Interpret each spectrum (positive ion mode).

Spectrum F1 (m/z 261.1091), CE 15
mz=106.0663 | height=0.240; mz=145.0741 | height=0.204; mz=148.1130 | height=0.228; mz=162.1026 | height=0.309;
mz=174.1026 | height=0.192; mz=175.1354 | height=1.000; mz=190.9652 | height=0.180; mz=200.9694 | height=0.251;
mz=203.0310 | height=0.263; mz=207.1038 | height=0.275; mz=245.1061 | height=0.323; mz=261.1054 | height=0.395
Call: Fragments with one fitting formula: 106.0663 C7H8N+. Formula: undetermined. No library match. The spectrum may be mixed. Retention time: 591 s.

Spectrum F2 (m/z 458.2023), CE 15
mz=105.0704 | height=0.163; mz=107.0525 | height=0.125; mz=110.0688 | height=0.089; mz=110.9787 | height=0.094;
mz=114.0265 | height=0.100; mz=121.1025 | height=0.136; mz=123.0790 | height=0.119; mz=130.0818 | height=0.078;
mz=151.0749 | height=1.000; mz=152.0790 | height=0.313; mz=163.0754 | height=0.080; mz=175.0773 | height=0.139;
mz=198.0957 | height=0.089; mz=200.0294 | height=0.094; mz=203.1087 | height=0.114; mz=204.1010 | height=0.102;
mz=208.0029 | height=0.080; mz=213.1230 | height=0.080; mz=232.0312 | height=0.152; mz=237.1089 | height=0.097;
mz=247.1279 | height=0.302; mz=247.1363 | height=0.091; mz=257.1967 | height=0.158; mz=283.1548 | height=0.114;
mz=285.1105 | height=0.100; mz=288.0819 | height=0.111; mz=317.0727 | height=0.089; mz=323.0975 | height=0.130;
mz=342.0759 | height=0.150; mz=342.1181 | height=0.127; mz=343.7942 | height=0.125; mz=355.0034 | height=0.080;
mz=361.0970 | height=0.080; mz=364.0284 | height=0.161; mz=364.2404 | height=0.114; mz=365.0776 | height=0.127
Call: Likely formula C21H28O10 ([M+NH4]+, ion C21H32NO10+). Class: Organooxygen compounds. This scan alone may not settle the call. Retention time: 315 s.
Assigned peaks: 105.0704 = C8H9+; 121.1025 = C9H13+; 151.0749 = C9H11O2+; 163.0754 = C10H11O2+; 198.0957 = C6H16NO6+; 204.1010 = C12H14NO2+; 232.0312 = C4H10NO10+; 283.1548 = C15H23O5+; 323.0975 = C12H19O10+; 342.1181 = C15H20NO8+
Ranked candidates for C21H28O10 [M+NH4]+: gamma-CEHC glucuronide, Cc1c(OC2OC(C(=O)O)C(O)C(O)C2O)cc2c(c1C)OC(C)(CCC(=O)O)CC2: 0.40; other: 0.60

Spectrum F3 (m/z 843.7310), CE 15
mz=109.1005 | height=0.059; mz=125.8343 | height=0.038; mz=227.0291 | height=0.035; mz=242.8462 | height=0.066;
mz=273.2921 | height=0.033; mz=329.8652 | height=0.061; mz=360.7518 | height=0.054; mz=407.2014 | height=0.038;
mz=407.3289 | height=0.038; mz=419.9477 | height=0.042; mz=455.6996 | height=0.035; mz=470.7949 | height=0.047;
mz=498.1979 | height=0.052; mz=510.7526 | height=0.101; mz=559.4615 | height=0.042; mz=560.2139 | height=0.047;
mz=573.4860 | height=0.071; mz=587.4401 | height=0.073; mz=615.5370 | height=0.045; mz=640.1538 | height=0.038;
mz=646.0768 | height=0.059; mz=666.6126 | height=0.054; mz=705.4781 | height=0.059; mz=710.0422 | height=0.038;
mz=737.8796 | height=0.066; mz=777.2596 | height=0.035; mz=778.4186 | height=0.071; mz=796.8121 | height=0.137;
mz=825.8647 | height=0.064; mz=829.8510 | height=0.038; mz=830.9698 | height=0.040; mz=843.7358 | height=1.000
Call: Best ion formula, uncertain: C53H96NO6+. What was isolated is the M+1 isotope of that ion. The spectrum may be mixed. Retention time: 762 s.

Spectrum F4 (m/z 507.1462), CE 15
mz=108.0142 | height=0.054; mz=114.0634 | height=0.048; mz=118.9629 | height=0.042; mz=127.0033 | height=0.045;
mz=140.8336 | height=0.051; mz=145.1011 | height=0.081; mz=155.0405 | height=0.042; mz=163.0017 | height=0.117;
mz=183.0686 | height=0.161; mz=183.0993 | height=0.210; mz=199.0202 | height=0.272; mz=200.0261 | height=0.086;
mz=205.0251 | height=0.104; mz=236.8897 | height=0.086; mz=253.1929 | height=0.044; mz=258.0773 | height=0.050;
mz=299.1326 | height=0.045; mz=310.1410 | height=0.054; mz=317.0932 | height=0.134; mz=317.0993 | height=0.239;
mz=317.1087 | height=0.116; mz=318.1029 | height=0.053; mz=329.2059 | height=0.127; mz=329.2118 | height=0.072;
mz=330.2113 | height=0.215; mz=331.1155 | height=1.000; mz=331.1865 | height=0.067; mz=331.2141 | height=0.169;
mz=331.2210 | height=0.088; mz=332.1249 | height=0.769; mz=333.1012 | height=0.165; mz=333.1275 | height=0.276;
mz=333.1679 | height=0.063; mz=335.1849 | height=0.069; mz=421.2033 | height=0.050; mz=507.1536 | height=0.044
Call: Best ion formula, uncertain: C22H28NaO12+. Retention time: 377 s.
Assigned peaks: 127.0033 = C5H3O4+; 145.1011 = C11H13+; 183.0993 = C8H16NaO3+; 199.0202 = C6H8NaO6+; 299.1326 = C11H23O9+; 317.0993 = C15H18NaO6+; 317.1087 = C10H21O11+; 331.1155 = C16H20NaO6+; 333.1012 = C10H21O12+; 507.1536 = C22H28NaO12+ (precursor)

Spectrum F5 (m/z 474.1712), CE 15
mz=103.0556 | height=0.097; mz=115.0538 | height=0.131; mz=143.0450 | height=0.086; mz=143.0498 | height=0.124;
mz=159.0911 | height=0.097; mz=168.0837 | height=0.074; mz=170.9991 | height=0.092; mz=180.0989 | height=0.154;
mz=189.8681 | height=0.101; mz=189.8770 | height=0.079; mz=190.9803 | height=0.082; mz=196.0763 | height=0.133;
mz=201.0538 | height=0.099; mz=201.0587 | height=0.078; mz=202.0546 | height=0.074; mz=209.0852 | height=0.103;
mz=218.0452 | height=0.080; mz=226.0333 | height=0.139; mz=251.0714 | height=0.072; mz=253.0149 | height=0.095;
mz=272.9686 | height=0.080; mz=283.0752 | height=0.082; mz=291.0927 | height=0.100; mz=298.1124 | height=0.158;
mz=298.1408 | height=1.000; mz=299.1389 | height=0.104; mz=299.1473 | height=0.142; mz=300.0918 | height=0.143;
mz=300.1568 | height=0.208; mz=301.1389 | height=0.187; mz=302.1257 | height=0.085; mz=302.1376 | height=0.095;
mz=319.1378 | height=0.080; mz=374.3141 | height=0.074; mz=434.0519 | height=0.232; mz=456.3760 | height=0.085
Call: Likely formula C22H29NO9 ([M+Na]+, ion C22H29NNaO9+). Class: Organooxygen compounds. Another ion of the same compound would help confirm this. Retention time: 336 s.
Assigned peaks: 103.0556 = C8H7+; 115.0538 = C9H7+; 143.0498 = C10H7O+; 180.0989 = C8H15NNaO2+; 190.9803 = C3H4NaO8+; 196.0763 = C13H10NO+; 202.0546 = C4H12NO8+; 218.0452 = C11H8NO4+; 251.0714 = C16H11O3+; 298.1124 = C10H20NO9+; 298.1408 = C16H21NNaO3+; 300.1568 = C16H23NNaO3+; 301.1389 = C16H22NaO4+; 302.1257 = C13H20NO7+

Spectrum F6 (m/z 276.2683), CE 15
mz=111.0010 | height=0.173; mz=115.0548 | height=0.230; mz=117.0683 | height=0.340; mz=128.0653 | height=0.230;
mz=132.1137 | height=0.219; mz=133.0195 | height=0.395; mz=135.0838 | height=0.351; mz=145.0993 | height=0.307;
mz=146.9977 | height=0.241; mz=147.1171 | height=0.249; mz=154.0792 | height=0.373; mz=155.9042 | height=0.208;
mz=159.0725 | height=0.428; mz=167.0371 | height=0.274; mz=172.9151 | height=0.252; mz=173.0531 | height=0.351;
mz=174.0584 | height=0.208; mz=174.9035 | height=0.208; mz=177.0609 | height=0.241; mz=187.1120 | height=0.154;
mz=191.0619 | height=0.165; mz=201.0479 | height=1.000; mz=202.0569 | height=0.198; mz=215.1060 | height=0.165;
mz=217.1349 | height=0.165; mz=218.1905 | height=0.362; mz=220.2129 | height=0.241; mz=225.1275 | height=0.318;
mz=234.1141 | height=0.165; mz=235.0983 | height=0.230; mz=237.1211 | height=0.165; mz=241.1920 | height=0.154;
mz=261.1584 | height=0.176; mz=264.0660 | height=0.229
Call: Fragments with one fitting formula: 147.1171 C11H15+. Formula: undetermined. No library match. Retention time: 447 s.

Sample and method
MS platform: Waters SYNAPT G2-S
